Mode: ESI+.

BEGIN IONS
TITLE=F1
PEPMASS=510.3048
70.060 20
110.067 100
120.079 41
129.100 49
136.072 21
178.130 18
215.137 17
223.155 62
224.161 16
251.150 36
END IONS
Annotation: Likely formula C23H39N7O6 ([M+H]+, ion C23H40N7O6+). A better scan would help confirm this. Observed at 204 s.
Assigned peaks: 223.155: C11H19N4O+

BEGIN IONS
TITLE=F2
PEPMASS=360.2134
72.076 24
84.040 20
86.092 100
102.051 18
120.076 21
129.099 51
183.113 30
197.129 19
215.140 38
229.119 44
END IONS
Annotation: Likely formula C16H29N3O6 ([M+H]+, ion C16H30N3O6+). Observed at 197 s.

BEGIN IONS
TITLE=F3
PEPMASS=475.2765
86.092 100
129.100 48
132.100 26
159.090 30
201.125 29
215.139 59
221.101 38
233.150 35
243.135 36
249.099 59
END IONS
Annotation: Tentative composition C21H39N4O8+. A better scan would help confirm this. Observed at 205 s.
Assigned peaks: 249.099: C13H15NO4+•; 243.135: C14H17N3O+•; 233.150: C10H21N2O4+; 201.125: C12H15N3+•

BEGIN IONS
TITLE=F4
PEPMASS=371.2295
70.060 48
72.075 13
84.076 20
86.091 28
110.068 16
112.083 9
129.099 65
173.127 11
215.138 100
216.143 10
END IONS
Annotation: The ion is C17H31N4O5+. A better scan would help confirm this. Observed at 190 s.

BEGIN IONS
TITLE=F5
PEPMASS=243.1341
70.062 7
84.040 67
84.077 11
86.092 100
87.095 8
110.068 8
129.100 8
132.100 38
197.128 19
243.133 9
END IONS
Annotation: Tentative composition C11H19N2O4+. A better scan would help confirm this. Much of the strong signal is not assigned to this ion. Observed at 192 s.

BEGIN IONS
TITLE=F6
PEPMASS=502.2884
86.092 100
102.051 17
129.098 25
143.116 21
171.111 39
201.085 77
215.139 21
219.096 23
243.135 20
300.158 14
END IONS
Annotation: Likely formula C22H39N5O8 ([M+H]+, ion C22H40N5O8+). Observed at 213 s.
Assigned peaks: 243.135: C14H17N3O+•; 219.096: C8H15N2O5+

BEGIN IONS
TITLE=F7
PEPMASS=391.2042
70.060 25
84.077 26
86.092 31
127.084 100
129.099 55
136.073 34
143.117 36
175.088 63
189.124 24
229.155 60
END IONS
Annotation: Unassigned. Observed at 207 s.

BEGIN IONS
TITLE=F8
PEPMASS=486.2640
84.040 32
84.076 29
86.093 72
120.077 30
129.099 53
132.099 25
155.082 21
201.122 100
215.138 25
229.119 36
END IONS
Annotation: Unassigned. Observed at 205 s.

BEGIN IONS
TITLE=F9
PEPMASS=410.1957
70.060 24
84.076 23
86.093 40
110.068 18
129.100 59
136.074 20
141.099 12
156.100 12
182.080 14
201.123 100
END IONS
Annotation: The ion is C19H28N3O7+. A better scan would help confirm this. Observed at 195 s.

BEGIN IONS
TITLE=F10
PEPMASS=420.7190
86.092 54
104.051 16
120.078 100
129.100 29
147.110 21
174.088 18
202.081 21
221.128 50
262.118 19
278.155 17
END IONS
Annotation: Not annotated. Observed at 209 s.

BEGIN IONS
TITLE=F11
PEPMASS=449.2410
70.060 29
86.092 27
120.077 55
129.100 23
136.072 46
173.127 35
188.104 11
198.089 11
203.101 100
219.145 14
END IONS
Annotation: Tentative composition C22H33N4O6+. Observed at 190 s.
Assigned peaks: 219.145: C8H19N4O3+; 203.101: C8H15N2O4+

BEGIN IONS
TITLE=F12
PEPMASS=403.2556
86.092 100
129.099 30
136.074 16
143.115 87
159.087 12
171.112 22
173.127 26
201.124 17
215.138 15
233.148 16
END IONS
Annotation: No confident match or formula. Observed at 202 s.

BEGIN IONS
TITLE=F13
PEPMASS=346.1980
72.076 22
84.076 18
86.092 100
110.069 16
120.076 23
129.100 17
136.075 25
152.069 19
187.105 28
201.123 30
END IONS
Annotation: The ion is C15H28N3O6+. A better scan would help confirm this. Observed at 191 s.

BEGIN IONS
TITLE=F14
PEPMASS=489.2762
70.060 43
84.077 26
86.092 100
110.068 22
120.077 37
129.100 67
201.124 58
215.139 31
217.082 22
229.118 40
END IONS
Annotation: No confident match or formula. Observed at 207 s.

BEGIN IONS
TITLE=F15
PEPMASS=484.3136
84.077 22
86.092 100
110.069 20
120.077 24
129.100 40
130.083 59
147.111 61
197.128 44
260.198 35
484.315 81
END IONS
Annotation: Likely formula C23H41N5O6 ([M+H]+, ion C23H42N5O6+). Likely class: Polypeptides. Observed at 214 s.
Assigned peaks: 484.315: C23H42N5O6+ (precursor); 197.128: C10H17N2O2+
Candidates for C23H41N5O6 [M+H]+, with the chance of each: 0.05 CCC(C)C(NC(=O)C1CCC(=O)N1)C(=O)NC(CC(C)C)C(=O)NC(CCCCN)C(=O)O (in silico); 0.05 CC(C)CC(NC(=O)C(CC(C)C)NC(=O)C1CCC(=O)N1)C(=O)NC(CCCCN)C(=O)O (in silico); 0.90 not listed

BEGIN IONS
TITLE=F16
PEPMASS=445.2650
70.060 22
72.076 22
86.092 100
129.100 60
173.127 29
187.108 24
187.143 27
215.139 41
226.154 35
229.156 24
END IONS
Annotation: Tentative composition C20H37N4O7+. A better scan would help confirm this. Observed at 213 s.

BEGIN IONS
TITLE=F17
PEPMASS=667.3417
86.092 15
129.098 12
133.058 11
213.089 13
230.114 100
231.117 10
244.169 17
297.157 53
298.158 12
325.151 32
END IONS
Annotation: Tentative composition C29H47N8O10+. Observed at 216 s.
Assigned peaks: 244.169: C16H22NO+

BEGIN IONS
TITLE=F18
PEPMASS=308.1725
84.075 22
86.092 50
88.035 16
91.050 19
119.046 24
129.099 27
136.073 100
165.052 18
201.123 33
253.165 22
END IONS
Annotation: Tentative composition C14H22N5O3+. This spectrum alone may not be enough to confirm it. Observed at 203 s.
Assigned peaks: 253.165: C12H21N4O2+ (C2HNO lost); 201.123: C9H17N2O3+ (C5H5N3 lost); 165.052: C7H7N3O2+•; 91.050: C2H7N2O2+

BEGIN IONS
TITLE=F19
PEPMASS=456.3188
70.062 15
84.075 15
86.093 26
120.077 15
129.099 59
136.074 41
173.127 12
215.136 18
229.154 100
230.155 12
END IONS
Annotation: Tentative composition C22H42N5O5+. Observed at 185 s.
Assigned peaks: 229.154: C11H21N2O3+; 173.127: C8H17N2O2+
Candidates for C22H41N5O5 [M+H]+, with the chance of each: 0.05 CC(C)CC(NC(=O)C1CCCN1C(=O)C(NC(=O)C(N)CCCCN)C(C)C)C(=O)O (in silico); 0.05 CCC(C)C(NC(=O)C1CCCN1C(=O)C(NC(=O)C(N)CCCCN)C(C)C)C(=O)O (in silico); 0.90 not listed

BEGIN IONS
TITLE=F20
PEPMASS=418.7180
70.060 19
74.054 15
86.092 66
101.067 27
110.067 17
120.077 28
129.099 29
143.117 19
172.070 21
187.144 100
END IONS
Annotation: Fragments with one fitting formula: 172.070 C6H10N3O3+. Observed at 199 s.

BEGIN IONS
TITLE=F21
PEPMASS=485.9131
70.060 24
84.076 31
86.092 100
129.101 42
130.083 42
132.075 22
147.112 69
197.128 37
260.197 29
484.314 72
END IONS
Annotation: Fragments with one fitting formula: 147.112 C6H15N2O2+. Observed at 214 s.

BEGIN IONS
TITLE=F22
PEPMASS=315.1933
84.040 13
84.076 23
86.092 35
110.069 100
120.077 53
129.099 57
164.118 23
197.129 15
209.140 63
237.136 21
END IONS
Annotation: Tentative composition C15H27N2O5+. A better scan would help confirm this. Observed at 188 s.

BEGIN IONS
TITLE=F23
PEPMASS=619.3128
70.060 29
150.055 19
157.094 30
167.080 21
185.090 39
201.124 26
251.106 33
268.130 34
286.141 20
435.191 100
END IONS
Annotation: No annotation. Observed at 195 s.

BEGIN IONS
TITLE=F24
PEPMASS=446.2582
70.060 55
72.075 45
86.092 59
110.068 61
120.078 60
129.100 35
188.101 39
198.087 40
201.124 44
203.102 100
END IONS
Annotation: Not annotated. Observed at 195 s.

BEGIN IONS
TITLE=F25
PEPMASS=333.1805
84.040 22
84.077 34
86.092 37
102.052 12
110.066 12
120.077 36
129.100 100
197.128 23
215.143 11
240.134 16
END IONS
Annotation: The ion is C16H26N2NaO4+. Another ion of the same compound would help confirm this. Observed at 194 s.

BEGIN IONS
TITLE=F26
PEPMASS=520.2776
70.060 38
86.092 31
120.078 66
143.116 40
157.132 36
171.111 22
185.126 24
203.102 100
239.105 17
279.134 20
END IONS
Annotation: Tentative composition C25H38N5O7+. Observed at 211 s.
Assigned peaks: 279.134: C14H19N2O4+; 203.102: C8H15N2O4+; 171.111: C8H15N2O2+; 157.132: C8H17N2O+

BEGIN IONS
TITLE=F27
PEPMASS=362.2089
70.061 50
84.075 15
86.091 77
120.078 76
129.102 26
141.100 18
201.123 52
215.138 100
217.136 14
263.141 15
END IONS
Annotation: [M+H]+ of C19H27N3O4; a weak lead is Phe-Pro-Val, CC(C)C(NC(=O)C1CCCN1C(=O)C(N)Cc1ccccc1)C(=O)O or something close to it. Observed at 218 s.
Assigned peaks: 263.141: C17H17N3+•; 201.123: C9H17N2O3+ (C10H11NO lost)
Candidates for C19H27N3O4 [M+H]+, with the chance of each: 0.59 Phe-Pro-Val, CC(C)C(NC(=O)C1CCCN1C(=O)C(N)Cc1ccccc1)C(=O)O; 0.41 not listed

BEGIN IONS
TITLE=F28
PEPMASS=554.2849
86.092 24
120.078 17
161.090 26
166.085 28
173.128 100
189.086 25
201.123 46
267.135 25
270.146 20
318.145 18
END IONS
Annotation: Likely formula C25H39N5O9 ([M+H]+, ion C25H40N5O9+). Observed at 220 s.
Assigned peaks: 318.145: C16H20N3O4+; 267.135: C16H17N3O+•; 201.123: C9H17N2O3+; 189.086: C7H13N2O4+; 173.128: C8H17N2O2+; 166.085: C9H12NO2+
Candidates for C25H39N5O9 [M+H]+, with the chance of each: 0.07 CC(C)CC(NC(=O)C(N)CO)C(=O)NC(CO)C(=O)NC(C(=O)NC(Cc1ccccc1)C(=O)O)C(C)O (in silico); 0.04 CCC(C)C(NC(=O)C(N)CO)C(=O)NC(CO)C(=O)NC(C(=O)NC(Cc1ccccc1)C(=O)O)C(C)O (in silico); 0.89 not listed

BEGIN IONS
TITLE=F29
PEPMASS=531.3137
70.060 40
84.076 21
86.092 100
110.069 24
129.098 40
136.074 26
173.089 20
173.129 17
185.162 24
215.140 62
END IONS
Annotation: Unknown. Observed at 219 s.

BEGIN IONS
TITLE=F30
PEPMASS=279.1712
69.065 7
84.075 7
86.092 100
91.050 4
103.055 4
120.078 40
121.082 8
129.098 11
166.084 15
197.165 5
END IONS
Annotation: The ion is C15H23N2O3+. A better scan would help confirm this. Much of the strong signal is not assigned to this ion. Observed at 209 s.

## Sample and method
Source: Homo sapiens
Instrument: maXis
Study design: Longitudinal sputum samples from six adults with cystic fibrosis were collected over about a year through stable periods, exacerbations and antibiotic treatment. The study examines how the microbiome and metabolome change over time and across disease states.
Clinical group: cystic fibrosis
Material: sputum
Extract: ethyl acetate and methanol
Method: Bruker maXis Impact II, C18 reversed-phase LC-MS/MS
Dataset: Longitudinal CF Sputum Samples
Repository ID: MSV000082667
